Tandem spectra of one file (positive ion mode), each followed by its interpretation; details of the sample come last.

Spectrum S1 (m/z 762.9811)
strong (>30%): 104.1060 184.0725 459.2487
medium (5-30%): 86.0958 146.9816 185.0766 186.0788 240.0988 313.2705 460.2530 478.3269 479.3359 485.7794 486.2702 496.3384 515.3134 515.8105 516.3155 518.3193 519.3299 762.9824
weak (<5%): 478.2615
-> Fragments with one fitting formula: 104.1060 C5H14NO+, 86.0958 C5H12N+. Eluted at 217 s.

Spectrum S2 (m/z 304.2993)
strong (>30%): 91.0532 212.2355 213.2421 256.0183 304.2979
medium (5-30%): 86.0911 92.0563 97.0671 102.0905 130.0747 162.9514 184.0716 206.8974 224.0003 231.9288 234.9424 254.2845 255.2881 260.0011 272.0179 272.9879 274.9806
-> [M]+ of C21H38N; a weak lead is Benzododecinium, CCCCCCCCCCCC[N+](C)(C)Cc1ccccc1 or something close to it. Eluted at 218 s.

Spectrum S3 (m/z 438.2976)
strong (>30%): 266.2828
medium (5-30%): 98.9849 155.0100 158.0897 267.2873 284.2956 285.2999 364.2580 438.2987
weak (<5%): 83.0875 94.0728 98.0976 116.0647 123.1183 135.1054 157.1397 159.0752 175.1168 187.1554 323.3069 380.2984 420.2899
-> Probably LPE O-16:1, C21H44NO6P, as [M+H]+. A better scan would help confirm this. Eluted at 219 s.
Fragment ions: 155.0100: C3H8O5P+; 266.2828: C18H36N+; 438.2987: precursor

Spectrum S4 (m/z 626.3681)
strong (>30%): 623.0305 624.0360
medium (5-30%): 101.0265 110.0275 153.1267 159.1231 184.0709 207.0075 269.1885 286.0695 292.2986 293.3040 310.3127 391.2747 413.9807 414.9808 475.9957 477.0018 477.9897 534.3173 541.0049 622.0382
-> Fragments with one fitting formula: 159.1231 C6H15N4O+, 153.1267 C10H17O+. Eluted at 227 s.

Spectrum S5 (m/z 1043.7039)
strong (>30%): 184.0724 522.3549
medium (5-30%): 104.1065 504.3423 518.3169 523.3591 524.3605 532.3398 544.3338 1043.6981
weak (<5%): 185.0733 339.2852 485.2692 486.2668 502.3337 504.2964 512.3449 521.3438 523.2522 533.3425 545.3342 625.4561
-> The ion is C52H105N2O14P2+. Some main peaks are unassigned, so the spectrum may be mixed. Eluted at 230 s.

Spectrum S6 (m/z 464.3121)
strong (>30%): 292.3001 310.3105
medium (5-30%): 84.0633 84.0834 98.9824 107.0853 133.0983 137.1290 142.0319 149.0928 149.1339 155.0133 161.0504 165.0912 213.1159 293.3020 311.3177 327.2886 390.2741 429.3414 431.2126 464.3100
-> The ion is C23H47NO6P+. Eluted at 231 s.

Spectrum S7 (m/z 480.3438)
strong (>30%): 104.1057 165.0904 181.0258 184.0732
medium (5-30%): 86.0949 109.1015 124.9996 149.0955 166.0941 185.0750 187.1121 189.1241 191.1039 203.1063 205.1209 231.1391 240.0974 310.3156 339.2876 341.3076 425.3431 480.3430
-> Likely formula C24H50NO6P ([M+H]+, ion C24H51NO6P+). Likely class: Glycerophospholipids. Eluted at 236 s.
Fragment ions: 104.1057: C5H14NO+; 109.1015: C8H13+; 124.9996: C2H6O4P+; 149.0955: C10H13O+; 165.0904: C10H13O2+; 181.0258: C5H10O5P+; 184.0732: C5H15NO4P+; 203.1063: C13H15O2+; 205.1209: C13H17O2+; 339.2876: C21H39O3+; 480.3430: precursor

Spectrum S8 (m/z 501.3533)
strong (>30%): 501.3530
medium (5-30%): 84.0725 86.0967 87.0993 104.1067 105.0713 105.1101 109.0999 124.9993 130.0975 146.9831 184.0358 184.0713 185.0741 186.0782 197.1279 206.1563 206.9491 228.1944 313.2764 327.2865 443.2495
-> Fragments with one fitting formula: 104.1067 C5H14NO+, 86.0967 C5H12N+. Eluted at 236 s.

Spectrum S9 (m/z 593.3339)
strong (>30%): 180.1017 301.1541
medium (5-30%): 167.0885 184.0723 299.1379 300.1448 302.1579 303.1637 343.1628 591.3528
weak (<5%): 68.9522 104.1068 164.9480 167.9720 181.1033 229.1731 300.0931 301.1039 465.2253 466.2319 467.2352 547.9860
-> Likely formula C33H44N4O6 ([M+H]+, ion C33H45N4O6+). A better scan would help confirm this. Eluted at 239 s.
Candidates for C33H44N4O6 [M+H]+, with the chance of each: 0.27 CCC1=C(C)C(Cc2[nH]c(Cc3[nH]c(CC4NC(=O)C(C)C4CC)c(C)c3CCC(=O)O)c(CCC(=O)O)c2C)=NC1=O; 0.05 CCC1=C(C)C(Cc2[nH]c(Cc3[nH]c(CC4NC(=O)C(CC)=C4C)c(C)c3CCC(=O)O)c(CCC(=O)O)c2C)NC1=O; 0.68 not listed
Fragment ions: 180.1017: C10H14NO2+; 184.0723: C9H12O4+•; 299.1379: C17H19N2O3+; 301.1541: C17H21N2O3+; 303.1637: C12H23N4O5+; 343.1628: C19H23N2O4+; 466.2319: C26H32N3O5+

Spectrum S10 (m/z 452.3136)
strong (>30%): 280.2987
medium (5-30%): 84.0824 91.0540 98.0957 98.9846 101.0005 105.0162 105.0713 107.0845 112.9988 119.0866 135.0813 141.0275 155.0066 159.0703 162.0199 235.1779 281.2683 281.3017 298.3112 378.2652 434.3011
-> Best ion formula, uncertain: C22H47NO6P+. Eluted at 241 s.

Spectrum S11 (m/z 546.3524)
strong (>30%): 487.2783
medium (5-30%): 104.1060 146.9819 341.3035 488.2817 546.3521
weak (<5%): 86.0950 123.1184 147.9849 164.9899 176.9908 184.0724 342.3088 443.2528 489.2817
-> A weak lead: LPC 18:0, C26H54NO7P, [M+Na]+. Eluted at 250 s.
Fragment ions: 104.1060: C5H14NO+; 146.9819: C2H5NaO4P+; 341.3035: C21H41O3+; 487.2783: C23H45NaO7P+ (loss of C3H9N); 546.3521: precursor

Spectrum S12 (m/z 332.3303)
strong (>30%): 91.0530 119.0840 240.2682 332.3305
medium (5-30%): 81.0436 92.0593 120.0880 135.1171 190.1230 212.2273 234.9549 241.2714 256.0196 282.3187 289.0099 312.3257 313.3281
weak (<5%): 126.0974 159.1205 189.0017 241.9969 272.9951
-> [M]+ of C23H42N; a weak lead is Benzyl-dimethyl-tetradecylammonium, CCCCCCCCCCCCCC[N+](C)(C)Cc1ccccc1 or something close to it. A better scan would help confirm this. Eluted at 250 s.
Candidates for C23H42N [M]+, with the chance of each: 0.54 Benzyl-dimethyl-tetradecylammonium, CCCCCCCCCCCCCC[N+](C)(C)Cc1ccccc1; 0.06 benzyl-dodecyl-methyl-propylazanium, CCCCCCCCCCCC[N+](C)(CCC)Cc1ccccc1; 0.40 not listed
Fragment ions: 91.0530: C7H7+; 135.1171: C10H15+; 240.2682: C16H34N+ (loss of C7H8); 332.3305: precursor

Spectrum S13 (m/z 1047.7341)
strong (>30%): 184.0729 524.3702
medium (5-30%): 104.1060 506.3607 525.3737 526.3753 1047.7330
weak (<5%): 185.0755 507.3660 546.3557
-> The ion is C52H109N2O14P2+. Some main peaks are unassigned, so the spectrum may be mixed. Eluted at 252 s.

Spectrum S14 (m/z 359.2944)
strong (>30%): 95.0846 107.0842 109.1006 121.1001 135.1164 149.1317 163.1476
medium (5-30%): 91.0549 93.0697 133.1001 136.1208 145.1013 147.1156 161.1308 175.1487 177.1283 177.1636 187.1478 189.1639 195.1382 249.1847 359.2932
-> [M+H-H2O]+ of C24H40O3; best candidate, uncertain: Lithocholic acid, CC(CCC(=O)O)C1CCC2C3CCC4CC(O)CCC4(C)C3CCC12C. Likely class: Steroids and steroid derivatives. Eluted at 253 s.
Candidates for C24H40O3 [M+H-H2O]+, with the chance of each: 0.59 Lithocholic acid, CC(CCC(=O)O)C1CCC2C3CCC4CC(O)CCC4(C)C3CCC12C; 0.04 CC(CCC(=O)O)C1CCC2C3CCC4CCCC(O)C4(C)C3CCC12C; 0.03 7alpha-Hydroxy-5beta-cholan-24-oic Acid, CC(CCC(=O)O)C1CCC2C3C(O)CC4CCCCC4(C)C3CCC12C; 0.34 not listed
Fragment ions: 93.0697: C7H9+; 95.0846: C7H11+; 107.0842: C8H11+; 109.1006: C8H13+; 121.1001: C9H13+; 133.1001: C10H13+; 135.1164: C10H15+; 145.1013: C11H13+; 147.1156: C11H15+; 149.1317: C11H17+; 161.1308: C12H17+; 163.1476: C12H19+; 177.1636: C13H21+; 187.1478: C14H19+; 189.1639: C14H21+; 249.1847: C16H25O2+; 359.2932: precursor

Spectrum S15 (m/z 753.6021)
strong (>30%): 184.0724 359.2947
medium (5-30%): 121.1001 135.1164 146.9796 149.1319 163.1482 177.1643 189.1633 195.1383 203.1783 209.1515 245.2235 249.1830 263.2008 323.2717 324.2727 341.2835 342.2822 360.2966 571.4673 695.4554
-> Fragments with one fitting formula: 149.1319 C11H17+, 135.1164 C10H15+, 121.1001 C9H13+. Eluted at 255 s.

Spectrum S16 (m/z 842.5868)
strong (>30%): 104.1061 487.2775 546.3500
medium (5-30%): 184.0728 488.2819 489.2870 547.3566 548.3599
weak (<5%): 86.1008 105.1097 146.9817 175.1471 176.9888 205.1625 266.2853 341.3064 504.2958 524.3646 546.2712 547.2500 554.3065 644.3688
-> Best ion formula, uncertain: C46H85NO10P+. A better scan would help confirm this. Eluted at 257 s.
Fragment ions: 104.1061: C5H14NO+; 184.0728: C5H15NO4P+; 547.3566: C25H56O10P+

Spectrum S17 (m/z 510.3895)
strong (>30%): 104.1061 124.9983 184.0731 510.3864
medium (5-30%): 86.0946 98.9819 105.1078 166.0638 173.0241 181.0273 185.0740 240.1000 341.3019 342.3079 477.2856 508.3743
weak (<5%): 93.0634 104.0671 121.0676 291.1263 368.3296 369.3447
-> Probably LPC O-18:0, C26H56NO6P, as [M+H]+. Eluted at 270 s.
Fragment ions: 104.1061: C5H14NO+; 124.9983: C2H6O4P+; 184.0731: C5H15NO4P+; 510.3864: precursor

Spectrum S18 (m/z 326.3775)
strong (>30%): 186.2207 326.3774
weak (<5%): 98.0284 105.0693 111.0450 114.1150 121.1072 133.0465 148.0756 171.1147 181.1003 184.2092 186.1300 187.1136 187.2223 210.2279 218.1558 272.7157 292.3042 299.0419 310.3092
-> Likely Didecyl-dimethylammonium, CCCCCCCCCC[N+](C)(C)CCCCCCCCCC or a close isomer (C22H48N, [M]+). Eluted at 272 s.
Candidates for C22H48N [M]+, with the chance of each: 0.34 Didecyl-dimethylammonium, CCCCCCCCCC[N+](C)(C)CCCCCCCCCC; 0.66 not listed
Fragment ions: 186.2207: C12H28N+; 326.3774: precursor

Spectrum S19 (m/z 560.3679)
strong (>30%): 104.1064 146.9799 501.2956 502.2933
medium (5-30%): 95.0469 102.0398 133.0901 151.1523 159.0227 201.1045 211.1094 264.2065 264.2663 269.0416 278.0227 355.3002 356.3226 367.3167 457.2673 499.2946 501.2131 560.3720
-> The ion is C27H56NNaO7P+. Eluted at 273 s.

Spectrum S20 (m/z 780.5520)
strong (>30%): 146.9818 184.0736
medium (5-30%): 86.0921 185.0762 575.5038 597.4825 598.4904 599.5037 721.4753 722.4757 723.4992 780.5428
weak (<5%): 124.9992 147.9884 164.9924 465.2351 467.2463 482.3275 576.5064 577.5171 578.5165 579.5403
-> Best ion formula, uncertain: C42H80NNaO8P+. Eluted at 273 s.

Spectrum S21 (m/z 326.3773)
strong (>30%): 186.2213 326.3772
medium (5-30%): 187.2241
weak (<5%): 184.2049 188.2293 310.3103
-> [M]+ of C22H48N; a weak lead is Didecyl-dimethylammonium, CCCCCCCCCC[N+](C)(C)CCCCCCCCCC or something close to it. Likely class: Organonitrogen compounds. A better scan would help confirm this. Eluted at 276 s.
Candidates for C22H48N [M]+, with the chance of each: 0.54 Didecyl-dimethylammonium, CCCCCCCCCC[N+](C)(C)CCCCCCCCCC; 0.46 not listed
Fragment ions: 184.2049: C12H26N+; 186.2213: C12H28N+; 326.3772: precursor

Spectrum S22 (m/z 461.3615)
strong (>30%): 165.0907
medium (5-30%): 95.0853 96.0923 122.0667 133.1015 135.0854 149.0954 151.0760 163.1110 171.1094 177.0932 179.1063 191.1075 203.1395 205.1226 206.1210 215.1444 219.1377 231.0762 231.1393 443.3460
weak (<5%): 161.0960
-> Likely formula C29H48O4 ([M+H]+, ion C29H49O4+). Likely class: Prenol lipids. Eluted at 276 s.
Candidates for C29H48O4 [M+H]+, with the chance of each: 0.40 13'-carboxy-alpha-tocopherol, Cc1c(C)c2c(c(C)c1O)CCC(C)(CCCC(C)CCCC(C)CCCC(C)C(=O)O)O2; 0.60 not listed
Fragment ions: 95.0853: C7H11+; 133.1015: C10H13+; 149.0954: C10H13O+; 161.0960: C11H13O+; 163.1110: C11H15O+; 165.0907: C10H13O2+; 179.1063: C11H15O2+; 219.1377: C14H19O2+

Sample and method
Species: Mus musculus
Mass spectrometer: impact
Sample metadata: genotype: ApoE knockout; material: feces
Study: ApoE-Knockout Mice Hypoxia Antibiotics
